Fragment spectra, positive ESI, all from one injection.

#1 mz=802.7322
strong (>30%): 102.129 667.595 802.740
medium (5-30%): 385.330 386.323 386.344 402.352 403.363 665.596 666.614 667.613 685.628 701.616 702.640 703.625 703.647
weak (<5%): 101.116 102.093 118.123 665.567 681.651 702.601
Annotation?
Small ions: 118.123 C6H16NO+, 102.129 C6H16N+. Formula: undetermined. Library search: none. Observed at 12.3 min.

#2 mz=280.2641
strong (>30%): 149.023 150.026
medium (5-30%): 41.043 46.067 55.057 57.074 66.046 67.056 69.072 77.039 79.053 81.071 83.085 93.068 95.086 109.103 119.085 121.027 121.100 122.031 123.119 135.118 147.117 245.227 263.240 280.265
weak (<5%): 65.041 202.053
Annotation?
Neutral losses: H2O + NH3 to 245.227. Small ions: 135.118 C10H15+, 95.086 C7H11+, 83.085 C6H11+, 81.071 C6H9+, 77.039 C6H5+. Formula: undetermined. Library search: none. Observed at 12.3 min.

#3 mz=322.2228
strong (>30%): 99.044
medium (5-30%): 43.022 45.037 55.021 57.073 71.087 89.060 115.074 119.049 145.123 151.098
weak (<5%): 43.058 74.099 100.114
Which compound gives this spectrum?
Small ions: 89.060 C4H9O2+. Formula candidates: C15H32NO6+, score 0.50. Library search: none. Observed at 12.3 min.

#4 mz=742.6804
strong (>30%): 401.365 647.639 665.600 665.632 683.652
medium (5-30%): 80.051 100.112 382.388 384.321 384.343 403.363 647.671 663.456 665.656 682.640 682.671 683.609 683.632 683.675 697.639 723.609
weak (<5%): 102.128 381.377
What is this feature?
Neutral losses: C3H9N to 683.609. Small ions: 100.112 C6H14N+, 80.051 C5H6N+. Formula: undetermined. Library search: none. Observed at 12.3 min.

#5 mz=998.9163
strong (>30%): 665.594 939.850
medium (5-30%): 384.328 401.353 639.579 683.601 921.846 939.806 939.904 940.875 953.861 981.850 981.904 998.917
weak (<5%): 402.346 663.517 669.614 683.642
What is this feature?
Ion formula probably C64H120NO6+. A better scan would help confirm this. Observed at 12.4 min.
Peak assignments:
998.917 = C64H120NO6+ precursor
953.861 = C62H113O6+ (C2H7N lost)
940.875 = C61H114NO5+ (C3H6O lost)
939.904 = C63H119O4+ (CHNO2 lost)
683.601 = C45H79O4+
384.328 = C26H42NO+

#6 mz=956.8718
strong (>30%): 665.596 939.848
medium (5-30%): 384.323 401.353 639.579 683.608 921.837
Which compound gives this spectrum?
Neutral losses: NH3 to 939.848, H2O + NH3 to 921.837. Formula: undetermined. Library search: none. Observed at 12.4 min.

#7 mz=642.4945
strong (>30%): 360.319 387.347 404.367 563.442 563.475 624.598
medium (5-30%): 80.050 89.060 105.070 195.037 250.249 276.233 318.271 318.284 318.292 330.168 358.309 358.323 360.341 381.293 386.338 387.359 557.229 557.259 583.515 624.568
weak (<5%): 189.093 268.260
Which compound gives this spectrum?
Small ions: 105.070 C8H9+, 89.060 C4H9O2+, 80.050 C5H6N+. Formula: undetermined. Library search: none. Observed at 12.4 min.

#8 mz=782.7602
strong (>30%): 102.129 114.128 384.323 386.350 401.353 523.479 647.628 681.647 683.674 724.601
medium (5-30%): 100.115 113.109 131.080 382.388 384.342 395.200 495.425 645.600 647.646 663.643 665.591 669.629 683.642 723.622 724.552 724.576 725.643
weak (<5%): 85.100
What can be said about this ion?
Ion formula probably C49H100NO5+. Observed at 12.4 min.

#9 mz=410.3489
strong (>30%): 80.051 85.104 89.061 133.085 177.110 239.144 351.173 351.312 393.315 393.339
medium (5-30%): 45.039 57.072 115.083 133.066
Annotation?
Ion formula probably C21H48NO6+. Observed at 12.4 min.

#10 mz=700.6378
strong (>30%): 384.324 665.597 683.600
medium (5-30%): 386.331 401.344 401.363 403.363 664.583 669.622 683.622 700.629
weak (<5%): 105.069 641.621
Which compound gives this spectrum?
Ion formula probably C44H82N3O3+. Observed at 12.4 min.
Peak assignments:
700.629 = C44H82N3O3+ precursor
665.597 = C44H77N2O2+ (H2O + NH3 lost)
401.344 = C27H45O2+
105.069 = C8H9+

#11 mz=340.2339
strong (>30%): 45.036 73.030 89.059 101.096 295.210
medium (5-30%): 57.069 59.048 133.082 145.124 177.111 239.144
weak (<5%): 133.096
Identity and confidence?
Ion formula probably C15H34NO7+. The call may need more than this one scan. Observed at 12.4 min.

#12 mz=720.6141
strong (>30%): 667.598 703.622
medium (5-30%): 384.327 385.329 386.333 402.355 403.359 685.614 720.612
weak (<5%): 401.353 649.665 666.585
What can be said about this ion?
Ion formula probably C42H83NNaO6+. Another ion of the same compound would help confirm this. Much of the strong signal is not assigned to this ion. Observed at 12.4 min.

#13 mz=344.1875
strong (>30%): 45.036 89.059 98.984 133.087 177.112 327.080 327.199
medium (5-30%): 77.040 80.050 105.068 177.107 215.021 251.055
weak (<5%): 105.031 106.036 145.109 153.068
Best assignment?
Ion formula probably C20H26NO4+. Observed at 12.5 min.

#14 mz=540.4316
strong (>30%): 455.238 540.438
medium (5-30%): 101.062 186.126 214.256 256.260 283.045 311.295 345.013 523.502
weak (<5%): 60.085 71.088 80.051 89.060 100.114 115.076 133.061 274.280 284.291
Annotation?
Small ions: 89.060 C4H9O2+, 80.051 C5H6N+. Formula: undetermined. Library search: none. Observed at 12.5 min.

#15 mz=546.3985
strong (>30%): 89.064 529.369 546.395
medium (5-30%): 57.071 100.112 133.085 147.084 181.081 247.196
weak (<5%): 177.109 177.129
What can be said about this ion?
Ion formula probably C29H56NO8+. The call may need more than this one scan. Observed at 12.6 min.

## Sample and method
Source given for the study: unidentified soil organisms
Instrument: TripleTOF 5600
Sample metadata: material: soil; method: positive mode, TripleTOF 5600
Project: Nitrogen deposition soil samples
MassIVE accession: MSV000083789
